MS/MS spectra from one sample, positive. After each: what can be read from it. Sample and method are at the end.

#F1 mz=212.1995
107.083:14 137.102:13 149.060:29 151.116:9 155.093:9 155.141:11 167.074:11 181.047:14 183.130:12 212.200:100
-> Ion formula probably C13H26NO+. A better scan would help confirm this. Elutes at 4.0 min.

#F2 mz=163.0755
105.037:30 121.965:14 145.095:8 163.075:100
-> Ion formula probably C10H11O2+. May be an in-source fragment. Elutes at 4.1 min.

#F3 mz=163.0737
105.033:20[C7H5O+ (C3H6O lost)] 106.036:10 145.105:5 163.074:100[C10H11O2+ precursor]
-> [M+H]+ of C10H10O2; best candidate, uncertain: Benzoylacetone, CC(=O)CC(=O)c1ccccc1. (p = 0.54). Elutes at 4.0 min.
Ranked candidates for C10H10O2 [M+H]+: Benzoylacetone, CC(=O)CC(=O)c1ccccc1, p=0.54; Allyl benzoate, C=CCOC(=O)c1ccccc1, p=0.10; other, p=0.36

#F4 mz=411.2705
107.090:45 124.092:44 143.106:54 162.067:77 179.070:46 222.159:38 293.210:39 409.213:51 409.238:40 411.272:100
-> Ion formula probably C23H39O6+. A better scan would help confirm this. Some main peaks are unassigned, so the spectrum may be mixed. Elutes at 4.1 min.

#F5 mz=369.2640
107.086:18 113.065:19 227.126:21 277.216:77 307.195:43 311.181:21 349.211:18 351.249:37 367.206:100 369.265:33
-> Ion formula probably C21H37O5+. A better scan would help confirm this. Some main peaks are unassigned, so the spectrum may be mixed. Elutes at 4.0 min.

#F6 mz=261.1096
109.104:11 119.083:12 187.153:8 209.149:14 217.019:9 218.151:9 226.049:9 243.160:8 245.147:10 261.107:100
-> Ion formula probably C13H18NaO4+. A better scan would help confirm this. Elutes at 4.0 min.

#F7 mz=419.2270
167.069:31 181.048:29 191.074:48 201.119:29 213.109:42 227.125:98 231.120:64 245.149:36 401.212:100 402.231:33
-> Ion formula probably C20H35O9+. A better scan would help confirm this. Some main peaks are unassigned, so the spectrum may be mixed. Elutes at 4.1 min.

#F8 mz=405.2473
97.101:15[C7H13+] 172.104:14 189.113:42[C9H17O4+] 217.142:68[C11H21O4+] 227.127:30[C12H19O4+] 245.137:84[C12H21O5+] 369.227:24[C20H33O6+ (2 H2O lost)] 387.236:100[C20H35O7+ (H2O lost)] 388.236:27 389.242:13
-> Ion formula probably C20H37O8+. Elutes at 4.1 min.

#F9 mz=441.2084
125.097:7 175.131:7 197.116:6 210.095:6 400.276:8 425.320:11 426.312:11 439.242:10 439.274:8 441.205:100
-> Ion formula probably C20H34NaO9+. This ion alone may not settle the call. Elutes at 4.1 min.

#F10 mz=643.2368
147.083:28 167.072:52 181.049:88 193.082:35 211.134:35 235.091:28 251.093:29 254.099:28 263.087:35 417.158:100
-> Ion formula probably C33H39O13+. A better scan would help confirm this. Elutes at 4.0 min.

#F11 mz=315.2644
149.061:2 212.201:100[C13H26NO+] 213.204:11 315.264:17[C17H35N2O3+ precursor]
-> [M+H]+ of C17H34N2O3; best candidate, uncertain: 2-[3-(decanoylamino)propyl-dimethylazaniumyl]acetate, CCCCCCCCCC(=O)NCCC[N+](C)(C)CC(=O)[O-]. (p = 0.53). Elutes at 4.0 min.
Ranked candidates for C17H34N2O3 [M+H]+: 2-[3-(decanoylamino)propyl-dimethylazaniumyl]acetate, CCCCCCCCCC(=O)NCCC[N+](C)(C)CC(=O)[O-], p=0.53; other, p=0.47

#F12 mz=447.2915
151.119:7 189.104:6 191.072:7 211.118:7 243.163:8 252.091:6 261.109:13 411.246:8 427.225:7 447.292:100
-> Ion formula probably C21H44NaO8+. This ion alone may not settle the call. Elutes at 4.1 min.

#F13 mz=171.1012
85.061:10 93.034:18[C6H5O+ (C3H10O2 lost)] 99.045:19[C5H7O2+ (C4H8O lost)] 101.022:16[C4H5O3+ (C5H10 lost)] 111.044:9[C6H7O2+ (C3H8O lost)] 113.060:11[C6H9O2+ (C3H6O lost)] 117.066:9 126.100:10 135.078:10 171.100:100[C9H15O3+ precursor]
-> C9H15O3+; most likely C9H14O3 as [M+H]+. No structure assigned. (p = 0.73). Elutes at 4.1 min.
Ranked candidates for C9H14O3 [M+H]+: 1,7-dioxaspiro[5.5]undec-2-en-5-ol, OC1CC=COC12CCCCO2, p=0.17; spiro[3,7-dioxabicyclo[4.1.0]heptane-2,2'-oxane], C1CCC2(OC1)OCCC1OC12, p=0.09; 2-(hydroxymethyl)-3,6,7,8-tetrahydro-2H-oxonin-9-one, O=C1CCCC=CCC(CO)O1, p=0.06; other, p=0.68

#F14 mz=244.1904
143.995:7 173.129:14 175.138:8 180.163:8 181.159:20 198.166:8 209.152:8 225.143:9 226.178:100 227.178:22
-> The ion is C13H26NO3+. A better scan would help confirm this. Elutes at 4.1 min.

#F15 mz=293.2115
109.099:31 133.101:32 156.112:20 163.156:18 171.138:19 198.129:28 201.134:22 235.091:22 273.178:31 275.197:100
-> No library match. No confident formula. Low-mass fragments fit 163.156 C6H19N4O+, 133.101 C10H13+. Elutes at 4.0 min.

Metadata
Sample origin: Homo sapiens
MS platform: maXis
Preparation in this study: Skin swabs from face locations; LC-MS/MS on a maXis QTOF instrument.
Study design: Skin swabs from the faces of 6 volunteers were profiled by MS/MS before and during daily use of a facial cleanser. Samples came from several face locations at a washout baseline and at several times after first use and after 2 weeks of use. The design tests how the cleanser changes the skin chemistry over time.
Material: facial skin swab
Time: day 1, 8 hours after first use
Treatment: Colgate facial cleanser
Project: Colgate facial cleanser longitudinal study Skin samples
